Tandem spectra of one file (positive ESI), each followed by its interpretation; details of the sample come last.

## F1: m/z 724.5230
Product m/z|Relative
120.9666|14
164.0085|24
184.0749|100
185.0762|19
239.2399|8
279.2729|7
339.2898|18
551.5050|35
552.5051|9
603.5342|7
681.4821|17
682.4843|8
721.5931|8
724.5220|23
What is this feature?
Ion formula C41H75NO7P+; adduct and structure open. Class: Glycerophospholipids. A better scan would help confirm this. Eluted at 9.9 min.
Peak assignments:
- 339.2898 = C21H39O3+
- 551.5050 = C35H67O4+
- 603.5342 = C39H71O4+
- 681.4821 = C39H70O7P+ (C2H5N lost)
- 724.5220 = C41H75NO7P+ (precursor)

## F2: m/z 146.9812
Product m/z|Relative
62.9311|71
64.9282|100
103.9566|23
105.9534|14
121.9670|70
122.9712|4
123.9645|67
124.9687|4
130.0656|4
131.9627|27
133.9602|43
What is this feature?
Likely inorganic or metal-containing ion. Eluted at 11.2 min.

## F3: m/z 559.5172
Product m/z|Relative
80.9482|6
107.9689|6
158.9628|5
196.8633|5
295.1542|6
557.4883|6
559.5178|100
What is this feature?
Likely inorganic or metal-containing ion. A better scan would help confirm this. Eluted at 11.4 min.

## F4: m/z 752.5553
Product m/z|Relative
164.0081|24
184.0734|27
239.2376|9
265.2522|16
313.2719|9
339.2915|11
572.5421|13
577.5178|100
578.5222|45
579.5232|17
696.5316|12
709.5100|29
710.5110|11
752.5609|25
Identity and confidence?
Best ion formula, uncertain: C43H79NO7P+. A better scan would help confirm this. Eluted at 10.0 min.
Peak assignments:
- 239.2376 = C16H31O+
- 265.2522 = C18H33O+
- 313.2719 = C19H37O3+
- 339.2915 = C21H39O3+
- 572.5421 = C38H70NO2+
- 577.5178 = C37H69O4+
- 696.5316 = C40H75NO6P+ (C3H4O lost)
- 752.5609 = C43H79NO7P+ (precursor)

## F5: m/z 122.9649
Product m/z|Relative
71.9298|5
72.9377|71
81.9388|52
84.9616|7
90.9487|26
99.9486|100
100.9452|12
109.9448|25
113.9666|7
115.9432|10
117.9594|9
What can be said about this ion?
Likely inorganic or metal-containing ion. Eluted at 12.5 min.

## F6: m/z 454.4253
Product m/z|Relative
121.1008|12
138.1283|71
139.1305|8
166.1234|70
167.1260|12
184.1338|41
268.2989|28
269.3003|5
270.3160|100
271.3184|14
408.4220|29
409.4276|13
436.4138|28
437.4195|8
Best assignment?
Tentatively 10-(octadecylamino)-10-oxodecanoic acid, CCCCCCCCCCCCCCCCCCNC(=O)CCCCCCCCC(=O)O or a related isomer (C28H55NO3, [M+H]+). Class: Fatty Acyls. Eluted at 9.2 min.
Candidates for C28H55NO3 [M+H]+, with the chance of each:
- 0.69 10-(octadecylamino)-10-oxodecanoic acid, CCCCCCCCCCCCCCCCCCNC(=O)CCCCCCCCC(=O)O
- 0.31 something else
Peak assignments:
- 121.1008 = C9H13+
- 138.1283 = C9H16N+
- 166.1234 = C10H16NO+
- 184.1338 = C10H18NO2+
- 268.2989 = C18H38N+
- 270.3160 = C18H40N+
- 408.4220 = C27H54NO+ (CH2O2 lost)
- 436.4138 = C28H54NO2+ (H2O lost)

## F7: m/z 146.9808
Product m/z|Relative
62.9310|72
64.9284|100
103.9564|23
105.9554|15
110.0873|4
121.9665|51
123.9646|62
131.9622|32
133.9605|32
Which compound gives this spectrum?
Likely inorganic or metal-containing ion. Eluted at 11.7 min.

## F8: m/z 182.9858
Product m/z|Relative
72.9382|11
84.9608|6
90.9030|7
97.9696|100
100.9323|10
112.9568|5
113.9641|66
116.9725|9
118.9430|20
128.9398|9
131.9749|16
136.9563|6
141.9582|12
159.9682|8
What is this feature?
Likely inorganic or metal-containing ion. Eluted at 12.4 min.

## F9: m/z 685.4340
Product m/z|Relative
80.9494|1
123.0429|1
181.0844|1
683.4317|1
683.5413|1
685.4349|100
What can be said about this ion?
Best ion formula, uncertain: C42H63NaO4P+. Another ion of the same compound would help confirm this. Eluted at 11.0 min.

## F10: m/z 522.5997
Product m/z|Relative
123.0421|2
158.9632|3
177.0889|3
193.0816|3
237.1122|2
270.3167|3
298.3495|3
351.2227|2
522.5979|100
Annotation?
Best ion formula, uncertain: C36H76N+. Eluted at 11.5 min.

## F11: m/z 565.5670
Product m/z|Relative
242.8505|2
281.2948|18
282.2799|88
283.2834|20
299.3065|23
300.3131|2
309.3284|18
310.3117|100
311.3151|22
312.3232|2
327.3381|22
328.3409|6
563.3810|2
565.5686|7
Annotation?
[M+H]+ of C36H72N2O2; probably N-[2-(hexadecanoylamino)ethyl]octadecanamide, CCCCCCCCCCCCCCCCCC(=O)NCCNC(=O)CCCCCCCCCCCCCCC or a near isomer. Class: Fatty Acyls. Eluted at 9.6 min.
Candidates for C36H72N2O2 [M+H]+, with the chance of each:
- 0.73 N-[2-(hexadecanoylamino)ethyl]octadecanamide, CCCCCCCCCCCCCCCCCC(=O)NCCNC(=O)CCCCCCCCCCCCCCC
- 0.27 something else
Peak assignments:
- 281.2948 = C18H37N2+
- 282.2799 = C18H36NO+
- 299.3065 = C18H39N2O+
- 309.3284 = C20H41N2+
- 310.3117 = C20H40NO+
- 327.3381 = C20H43N2O+
- 565.5686 = C36H73N2O2+ (precursor)

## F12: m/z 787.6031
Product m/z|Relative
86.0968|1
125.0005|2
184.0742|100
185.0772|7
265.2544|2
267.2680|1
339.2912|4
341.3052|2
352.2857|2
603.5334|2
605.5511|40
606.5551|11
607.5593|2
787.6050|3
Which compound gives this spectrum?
Ion formula C44H85NO8P+; adduct and structure open. Class: Glycerophospholipids. What was isolated is the M+1 isotope of that ion. Eluted at 9.4 min.

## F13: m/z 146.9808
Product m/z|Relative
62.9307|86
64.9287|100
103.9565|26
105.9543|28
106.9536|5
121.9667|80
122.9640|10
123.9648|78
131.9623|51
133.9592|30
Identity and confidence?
Likely inorganic or metal-containing ion. Eluted at 10.6 min.

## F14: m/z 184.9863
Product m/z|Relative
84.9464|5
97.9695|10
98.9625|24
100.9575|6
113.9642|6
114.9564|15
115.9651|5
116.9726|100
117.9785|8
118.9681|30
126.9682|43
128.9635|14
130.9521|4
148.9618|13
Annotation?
Likely inorganic or metal-containing ion. Eluted at 12.2 min.

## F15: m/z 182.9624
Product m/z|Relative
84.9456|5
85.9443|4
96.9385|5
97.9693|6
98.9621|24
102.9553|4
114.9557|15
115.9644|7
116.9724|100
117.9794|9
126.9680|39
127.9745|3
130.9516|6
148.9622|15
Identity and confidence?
Likely inorganic or metal-containing ion. Eluted at 12.2 min.

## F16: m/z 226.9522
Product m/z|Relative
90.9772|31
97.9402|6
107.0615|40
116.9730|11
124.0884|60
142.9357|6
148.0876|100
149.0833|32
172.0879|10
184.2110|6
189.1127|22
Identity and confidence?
Likely inorganic or metal-containing ion. A better scan would help confirm this. Eluted at 12.2 min.

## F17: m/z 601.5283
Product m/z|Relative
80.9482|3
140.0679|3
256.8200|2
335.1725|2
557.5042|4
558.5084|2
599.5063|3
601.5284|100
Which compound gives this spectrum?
Likely inorganic or metal-containing ion. A better scan would help confirm this. Eluted at 10.0 min.

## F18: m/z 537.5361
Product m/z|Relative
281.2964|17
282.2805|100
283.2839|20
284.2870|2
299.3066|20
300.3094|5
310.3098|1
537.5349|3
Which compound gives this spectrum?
Tentatively N-[2-(hexadecanoylamino)ethyl]hexadecanamide, CCCCCCCCCCCCCCCC(=O)NCCNC(=O)CCCCCCCCCCCCCCC or a related isomer (C34H68N2O2, [M+H]+). Class: Fatty Acyls. Eluted at 11.5 min.
Candidates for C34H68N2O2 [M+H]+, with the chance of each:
- 0.68 N-[2-(hexadecanoylamino)ethyl]hexadecanamide, CCCCCCCCCCCCCCCC(=O)NCCNC(=O)CCCCCCCCCCCCCCC
- 0.32 something else
Peak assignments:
- 281.2964 = C18H37N2+
- 282.2805 = C18H36NO+
- 299.3066 = C18H39N2O+
- 537.5349 = C34H69N2O2+ (precursor)

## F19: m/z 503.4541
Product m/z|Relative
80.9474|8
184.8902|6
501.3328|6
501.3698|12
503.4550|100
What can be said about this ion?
Ion formula C30H60N2NaO2+; adduct and structure open. Another ion of the same compound would help confirm this. Eluted at 10.0 min.

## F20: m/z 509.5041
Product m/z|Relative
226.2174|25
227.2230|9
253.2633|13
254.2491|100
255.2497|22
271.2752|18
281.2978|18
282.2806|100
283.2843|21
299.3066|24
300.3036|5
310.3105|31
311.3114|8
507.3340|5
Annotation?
Tentatively N-[2-(tetradecanoylamino)ethyl]hexadecanamide, CCCCCCCCCCCCCCCC(=O)NCCNC(=O)CCCCCCCCCCCCC or a related isomer (C32H64N2O2, [M+H]+). Class: Fatty Acyls. Eluted at 10.6 min.
Candidates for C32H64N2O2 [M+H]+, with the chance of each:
- 0.50 N-[2-(tetradecanoylamino)ethyl]hexadecanamide, CCCCCCCCCCCCCCCC(=O)NCCNC(=O)CCCCCCCCCCCCC
- 0.50 something else
Peak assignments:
- 226.2174 = C14H28NO+
- 253.2633 = C16H33N2+
- 254.2491 = C16H32NO+
- 271.2752 = C16H35N2O+
- 281.2978 = C18H37N2+
- 282.2806 = C18H36NO+
- 299.3066 = C18H39N2O+
- 310.3105 = C20H40NO+

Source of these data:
Acquired on: maXis
Study design: Saliva from ten healthy volunteers was collected at nine time points over a day, with some time points taken before and after tooth brushing. The study profiles saliva metabolite variation over time and with brushing.
Run type: blank
Study: SEED - Saliva Metabolomics
